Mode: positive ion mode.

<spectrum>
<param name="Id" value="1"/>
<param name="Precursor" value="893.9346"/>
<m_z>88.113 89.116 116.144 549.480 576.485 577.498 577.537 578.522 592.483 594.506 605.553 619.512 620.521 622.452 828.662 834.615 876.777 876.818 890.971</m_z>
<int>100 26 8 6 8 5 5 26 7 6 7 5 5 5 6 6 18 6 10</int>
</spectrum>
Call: Small ions: 116.144 C7H18N+, 88.113 C5H14N+. No formula scored well. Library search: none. Retention time: 603 s.

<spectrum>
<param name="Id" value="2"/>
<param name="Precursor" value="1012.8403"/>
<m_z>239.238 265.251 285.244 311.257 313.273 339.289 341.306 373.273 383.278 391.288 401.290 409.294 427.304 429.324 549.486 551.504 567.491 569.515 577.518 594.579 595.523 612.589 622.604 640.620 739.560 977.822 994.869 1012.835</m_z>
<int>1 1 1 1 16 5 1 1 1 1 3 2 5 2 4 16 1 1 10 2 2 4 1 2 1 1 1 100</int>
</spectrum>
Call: No formula scored well. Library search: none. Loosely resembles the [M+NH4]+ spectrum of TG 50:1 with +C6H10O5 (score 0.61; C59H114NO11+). Retention time: 574 s.

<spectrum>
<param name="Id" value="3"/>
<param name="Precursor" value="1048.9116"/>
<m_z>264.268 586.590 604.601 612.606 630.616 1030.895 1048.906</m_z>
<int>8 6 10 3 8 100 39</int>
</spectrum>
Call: Ion formula probably C64H122NO9+. Retention time: 589 s.

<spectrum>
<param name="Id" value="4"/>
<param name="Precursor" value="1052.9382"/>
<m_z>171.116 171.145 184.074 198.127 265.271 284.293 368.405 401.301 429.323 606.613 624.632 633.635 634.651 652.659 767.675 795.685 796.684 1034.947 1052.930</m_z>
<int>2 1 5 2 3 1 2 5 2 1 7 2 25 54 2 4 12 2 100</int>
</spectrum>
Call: Ion formula probably C64H124NO9+. What was isolated is the M+2 isotope of that ion. Retention time: 610 s.

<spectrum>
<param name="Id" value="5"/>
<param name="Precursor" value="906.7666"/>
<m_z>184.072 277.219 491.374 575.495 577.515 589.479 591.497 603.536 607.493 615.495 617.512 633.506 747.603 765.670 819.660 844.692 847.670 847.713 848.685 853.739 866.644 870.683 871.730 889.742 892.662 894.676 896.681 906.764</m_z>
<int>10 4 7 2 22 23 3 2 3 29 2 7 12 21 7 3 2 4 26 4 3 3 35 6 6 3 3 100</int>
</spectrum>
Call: Precursor loses NH3 to 889.742, H2O + NH3 to 871.730. No formula scored well. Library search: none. Retention time: 525 s.

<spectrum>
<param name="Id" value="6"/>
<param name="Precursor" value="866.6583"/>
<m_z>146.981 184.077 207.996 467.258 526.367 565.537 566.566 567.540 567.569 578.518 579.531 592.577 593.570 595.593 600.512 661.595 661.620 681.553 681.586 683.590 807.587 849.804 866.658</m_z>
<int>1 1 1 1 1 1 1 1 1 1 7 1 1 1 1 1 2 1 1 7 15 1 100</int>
<annotation>"C2H5NaO4P+" "" "" "" "C29H53NO5P+" "" "" "" "C37H75O3+" "" "C35H72NaO4+" "C40H75NNa+" "" "" "" "" "" "" "C45H77O4+" "" "C45H85NaO8P+ (loss of C3H9N)" "" "precursor"</annotation>
</spectrum>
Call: Likely the lipid PC 40:1 (C48H94NO8P, [M+Na]+). Retention time: 673 s.

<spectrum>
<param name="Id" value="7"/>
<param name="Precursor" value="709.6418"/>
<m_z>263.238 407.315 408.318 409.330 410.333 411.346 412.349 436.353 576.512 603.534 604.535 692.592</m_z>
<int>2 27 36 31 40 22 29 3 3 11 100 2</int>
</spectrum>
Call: Ion formula probably C43H85N2O5+. This ion alone may not settle the call. Retention time: 537 s.

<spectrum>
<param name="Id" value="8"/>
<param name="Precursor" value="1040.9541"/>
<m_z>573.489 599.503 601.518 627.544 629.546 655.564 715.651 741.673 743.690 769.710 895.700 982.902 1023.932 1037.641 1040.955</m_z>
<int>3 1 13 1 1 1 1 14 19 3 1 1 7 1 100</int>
<annotation>"C37H65O4+" "C39H67O4+" "C39H69O4+" "" "" "C43H75O4+" "" "C49H89O4+" "C49H91O4+" "C51H93O4+" "" "" "C67H123O6+ (loss of NH3)" "" "precursor"</annotation>
</spectrum>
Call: Ion formula probably C67H126NO6+. Retention time: 697 s.

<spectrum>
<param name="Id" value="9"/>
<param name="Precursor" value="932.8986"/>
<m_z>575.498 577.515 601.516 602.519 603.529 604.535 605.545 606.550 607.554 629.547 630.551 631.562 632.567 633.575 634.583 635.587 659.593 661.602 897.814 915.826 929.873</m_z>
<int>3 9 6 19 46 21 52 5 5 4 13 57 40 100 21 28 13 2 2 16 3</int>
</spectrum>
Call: Ion formula probably C60H118NO5+. This ion alone may not settle the call. Retention time: 652 s.

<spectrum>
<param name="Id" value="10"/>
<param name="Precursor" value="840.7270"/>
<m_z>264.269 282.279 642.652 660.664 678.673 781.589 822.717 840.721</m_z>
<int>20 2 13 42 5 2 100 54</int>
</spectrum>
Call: Precursor loses H2O to 822.717, C6H12O6 to 660.664. No formula scored well. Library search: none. Retention time: 527 s.

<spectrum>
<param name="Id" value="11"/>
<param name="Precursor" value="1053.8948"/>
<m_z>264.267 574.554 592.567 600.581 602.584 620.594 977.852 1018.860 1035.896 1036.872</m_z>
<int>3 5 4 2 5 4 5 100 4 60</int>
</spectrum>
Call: Precursor loses NH3 to 1036.872, H2O + NH3 to 1018.860. No formula scored well. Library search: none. Retention time: 571 s.

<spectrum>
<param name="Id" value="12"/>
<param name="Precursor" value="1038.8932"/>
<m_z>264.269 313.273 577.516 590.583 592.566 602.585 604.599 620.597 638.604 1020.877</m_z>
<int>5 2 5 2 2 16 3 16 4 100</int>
<annotation>"C18H34N+" "" "C37H69O4+" "" "" "C40H76NO2+" "" "C40H78NO3+" "" "C62H118NO9+ (loss of H2O)"</annotation>
</spectrum>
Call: C62H120NO10+; most likely C62H119NO10 as [M+H]+. No structure assigned. Retention time: 581 s.
Structure candidates for C62H119NO10 [M+H]+, most likely first: CCCCCCCCCCCCCC=CC(O)C(COC1OC(CO)C(O)C(O)C1OC(=O)CCCCCCCCCCCCCCC)NC(=O)C(O)CCCCCCCCCCCCCCCCCCCC (8%); CCCCCCCCCCCC=CC(O)C(COC1OC(CO)C(O)C(O)C1OC(=O)CCCCCCCCCCCCCCC)NC(=O)C(O)CCCCCCCCCCCCCCCCCCCCCC (5%); other (87%)

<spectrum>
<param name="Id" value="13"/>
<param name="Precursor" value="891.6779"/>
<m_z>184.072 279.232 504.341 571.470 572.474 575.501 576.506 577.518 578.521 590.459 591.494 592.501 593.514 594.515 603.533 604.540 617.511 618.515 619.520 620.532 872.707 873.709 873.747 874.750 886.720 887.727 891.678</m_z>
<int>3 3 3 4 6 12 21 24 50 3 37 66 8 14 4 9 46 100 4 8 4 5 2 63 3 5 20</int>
<annotation>"" "" "" "" "" "" "" "" "" "" "C35H68NaO5+" "C37H69O3P+•" "" "" "" "" "C37H70NaO5+" "" "" "" "" "" "" "" "" "" "precursor"</annotation>
</spectrum>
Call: Ion formula probably C51H97NaO8P+. This ion alone may not settle the call. Retention time: 571 s.

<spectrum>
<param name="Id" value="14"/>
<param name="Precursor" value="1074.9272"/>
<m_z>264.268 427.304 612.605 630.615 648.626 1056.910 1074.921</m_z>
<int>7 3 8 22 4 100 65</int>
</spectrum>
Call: C66H124NO9+; most likely C66H123NO9 as [M+H]+. No structure assigned. Retention time: 592 s.

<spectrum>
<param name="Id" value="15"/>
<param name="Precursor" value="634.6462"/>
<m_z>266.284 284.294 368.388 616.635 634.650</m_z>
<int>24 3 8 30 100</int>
<annotation>"C18H36N+" "C18H38NO+" "C24H50NO+" "" "precursor"</annotation>
</spectrum>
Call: Composition C42H84NO2+; not identified further. Retention time: 541 s.

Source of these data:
Species: Mus musculus
Genotype: db/db
Material: sciatic nerve
Enos background: +/+
Health: diabetic
Study: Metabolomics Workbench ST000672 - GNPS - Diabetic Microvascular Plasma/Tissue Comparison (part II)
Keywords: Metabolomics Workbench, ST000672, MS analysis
